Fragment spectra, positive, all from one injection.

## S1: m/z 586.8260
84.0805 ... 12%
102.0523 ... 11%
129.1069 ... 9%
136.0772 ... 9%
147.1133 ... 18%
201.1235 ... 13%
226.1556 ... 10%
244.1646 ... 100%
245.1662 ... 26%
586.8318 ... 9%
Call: Fragments with one fitting formula: 84.0805 C5H10N+. tR 186 s.

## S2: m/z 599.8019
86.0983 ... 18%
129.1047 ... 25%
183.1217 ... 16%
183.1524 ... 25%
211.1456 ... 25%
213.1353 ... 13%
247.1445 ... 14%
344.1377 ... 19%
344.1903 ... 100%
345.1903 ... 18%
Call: Unknown. tR 191 s.

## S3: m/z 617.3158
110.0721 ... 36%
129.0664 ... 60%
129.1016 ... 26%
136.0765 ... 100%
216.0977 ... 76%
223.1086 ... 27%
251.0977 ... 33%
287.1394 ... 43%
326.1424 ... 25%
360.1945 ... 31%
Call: No confident match or formula. tR 198 s.

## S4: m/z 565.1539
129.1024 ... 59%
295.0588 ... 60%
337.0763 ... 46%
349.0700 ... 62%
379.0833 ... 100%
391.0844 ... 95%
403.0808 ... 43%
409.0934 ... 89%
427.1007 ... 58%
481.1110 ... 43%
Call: Fragments with one fitting formula: 129.1024 C6H13N2O+. tR 204 s.

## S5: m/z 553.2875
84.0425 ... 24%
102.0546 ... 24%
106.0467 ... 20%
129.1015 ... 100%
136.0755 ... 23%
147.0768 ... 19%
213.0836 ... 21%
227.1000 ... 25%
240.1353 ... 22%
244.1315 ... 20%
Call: Fragments with one fitting formula: 136.0755 C8H10NO+, 102.0546 C4H8NO2+. Commonly read as 136.0755 (tyrosine immonium), though other structures fit. tR 204 s.

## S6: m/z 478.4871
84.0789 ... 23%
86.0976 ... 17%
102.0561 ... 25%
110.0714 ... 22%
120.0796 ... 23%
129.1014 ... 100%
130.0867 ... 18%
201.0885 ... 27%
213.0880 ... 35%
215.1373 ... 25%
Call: Fragments with one fitting formula: 130.0867 C6H12NO2+, 120.0796 C8H10N+. Commonly read as 120.0796 (phenylalanine immonium), though other structures fit. tR 206 s.

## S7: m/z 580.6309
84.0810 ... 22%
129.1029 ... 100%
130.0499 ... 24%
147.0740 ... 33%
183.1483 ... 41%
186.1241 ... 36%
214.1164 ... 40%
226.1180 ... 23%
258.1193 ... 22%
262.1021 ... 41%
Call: Fragments with one fitting formula: 130.0499 C5H8NO3+, 84.0810 C5H10N+. Commonly read as 84.0810 (lysine or pipecolate immonium), though other structures fit. tR 207 s.

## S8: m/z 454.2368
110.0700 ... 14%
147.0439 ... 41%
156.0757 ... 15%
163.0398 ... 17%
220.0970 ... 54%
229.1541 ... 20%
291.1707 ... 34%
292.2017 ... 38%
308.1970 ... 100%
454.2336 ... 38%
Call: Fragments with one fitting formula: 156.0757 C6H10N3O2+, 110.0700 C5H8N3+. Candidate ion formulas, none certain: C22H36N3O5S+ (score 0.15, explains 89%). tR 209 s.

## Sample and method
Source: Mus musculus
Instrument: maXis
Method: C18 reverse phase, ESI positive, maXis Impact HD
Background: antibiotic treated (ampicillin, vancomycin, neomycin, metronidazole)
Health: healthy
Material: stomach
Treatment: gavage of Tyrosocholic acid
Extract: methanol-water (7:3)
Study: Antibiotic Mice All Tissue
